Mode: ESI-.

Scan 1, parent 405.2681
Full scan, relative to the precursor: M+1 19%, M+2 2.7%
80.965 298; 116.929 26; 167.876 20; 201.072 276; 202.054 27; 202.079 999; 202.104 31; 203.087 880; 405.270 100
Ranked ion formulas (unconfirmed): C21H41O5S-, score 0.24. tR 0.2 min. CE 40.

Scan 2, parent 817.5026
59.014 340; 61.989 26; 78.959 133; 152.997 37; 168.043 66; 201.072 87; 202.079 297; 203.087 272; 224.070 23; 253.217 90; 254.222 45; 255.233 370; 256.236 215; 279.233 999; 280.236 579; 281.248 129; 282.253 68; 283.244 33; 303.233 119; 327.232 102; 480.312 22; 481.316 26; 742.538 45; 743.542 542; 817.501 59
C46H74O10P-; most likely C46H75O10P as [M-H]-. No structure assigned. Likely class: Glycerophospholipids. The spectrum may be mixed. tR 0.4 min. CE 40.
Peaks:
59.014: C2H3O2-
78.959: O3P-
253.217: C16H29O2-
255.233: C16H31O2-
279.233: C18H31O2-
281.248: C18H33O2-
303.233: C20H31O2-
327.232: C22H31O2-
817.501: C46H74O10P- (precursor)

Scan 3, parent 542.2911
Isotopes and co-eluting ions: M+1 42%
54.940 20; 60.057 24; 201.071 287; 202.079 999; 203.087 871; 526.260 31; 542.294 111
Ranked ion formulas (unconfirmed): C34H40NO5-, score 0.78. The first would be C34H41NO5 as [M-H]-. tR 0.3 min. CE 40.

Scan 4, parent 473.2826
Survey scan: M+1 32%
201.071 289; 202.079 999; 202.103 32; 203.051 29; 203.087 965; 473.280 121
C28H42O4P-; most likely C28H43O4P as [M-H]-. No structure assigned. A better scan would help confirm this. tR 0.2 min. CE 40.
Structure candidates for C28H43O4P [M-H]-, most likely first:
bis(2,4-ditert-butylphenyl) hydrogen phosphate, CC(C)(C)c1ccc(OP(=O)(O)Oc2ccc(C(C)(C)C)cc2C(C)(C)C)c(C(C)(C)C)c1, p=0.21
bis(3,5-ditert-butyl-4-hydroxyphenyl)phosphinic acid, CC(C)(C)c1cc(P(=O)(O)c2cc(C(C)(C)C)c(O)c(C(C)(C)C)c2)cc(C(C)(C)C)c1O, p=0.20
bis(3,5-ditert-butylphenyl) hydrogen phosphate, CC(C)(C)c1cc(OP(=O)(O)Oc2cc(C(C)(C)C)cc(C(C)(C)C)c2)cc(C(C)(C)C)c1, p=0.08
CC(C)(C)CC(C)(C)c1ccc(OP(=O)(O)Oc2ccc(C(C)(C)CC(C)(C)C)cc2)cc1, p=0.06
other, p=0.45

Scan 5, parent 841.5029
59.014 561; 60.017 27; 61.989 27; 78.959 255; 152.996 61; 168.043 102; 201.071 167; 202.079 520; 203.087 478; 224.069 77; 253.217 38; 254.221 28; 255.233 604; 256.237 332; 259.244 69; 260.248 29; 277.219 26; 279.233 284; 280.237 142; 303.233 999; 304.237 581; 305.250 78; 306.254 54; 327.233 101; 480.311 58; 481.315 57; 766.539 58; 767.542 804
Ion formula probably C48H74O10P-. The spectrum may be mixed. tR 0.4 min. CE 40.
Peaks:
59.014: C2H3O2-
78.959: O3P-
152.996: C3H6O5P-
168.043: C8H8O4-•
255.233: C16H31O2-
259.244: C19H31-
279.233: C18H31O2-
303.233: C20H31O2-
327.233: C22H31O2-

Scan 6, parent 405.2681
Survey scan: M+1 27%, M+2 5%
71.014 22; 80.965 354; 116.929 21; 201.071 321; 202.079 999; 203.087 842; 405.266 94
Ranked ion formulas (unconfirmed): C21H41O5S-, score 0.25. tR 0.3 min. CE 40.

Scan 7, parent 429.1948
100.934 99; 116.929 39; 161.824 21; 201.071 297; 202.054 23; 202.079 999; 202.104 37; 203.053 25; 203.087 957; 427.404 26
Reads as copper adduct ion (CuC18H39N2O3Cl-). The spectrum may be mixed. tR 0.1 min. CE 40.

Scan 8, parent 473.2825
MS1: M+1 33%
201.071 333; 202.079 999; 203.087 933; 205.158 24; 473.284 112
C28H42O4P-; most likely C28H43O4P as [M-H]-. No structure assigned. A better scan would help confirm this. tR 0.3 min. CE 40.
Structure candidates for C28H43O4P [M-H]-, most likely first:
bis(2,4-ditert-butylphenyl) hydrogen phosphate, CC(C)(C)c1ccc(OP(=O)(O)Oc2ccc(C(C)(C)C)cc2C(C)(C)C)c(C(C)(C)C)c1, p=0.21
bis(3,5-ditert-butyl-4-hydroxyphenyl)phosphinic acid, CC(C)(C)c1cc(P(=O)(O)c2cc(C(C)(C)C)c(O)c(C(C)(C)C)c2)cc(C(C)(C)C)c1O, p=0.20
bis(3,5-ditert-butylphenyl) hydrogen phosphate, CC(C)(C)c1cc(OP(=O)(O)Oc2cc(C(C)(C)C)cc(C(C)(C)C)c2)cc(C(C)(C)C)c1, p=0.08
CC(C)(C)CC(C)(C)c1ccc(OP(=O)(O)Oc2ccc(C(C)(C)CC(C)(C)C)cc2)cc1, p=0.06
other, p=0.45

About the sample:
Mass spectrometer: Thermo Orbitrap Exploris 120
Run type: pooled QC
This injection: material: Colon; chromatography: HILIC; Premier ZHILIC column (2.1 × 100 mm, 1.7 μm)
Project: In Vivo Metabolic Flux Analysis of Glycolysis and the Pentose Phosphate Pathway Using U-¹³C-Glucose Stable Isotope Tracing
Accession: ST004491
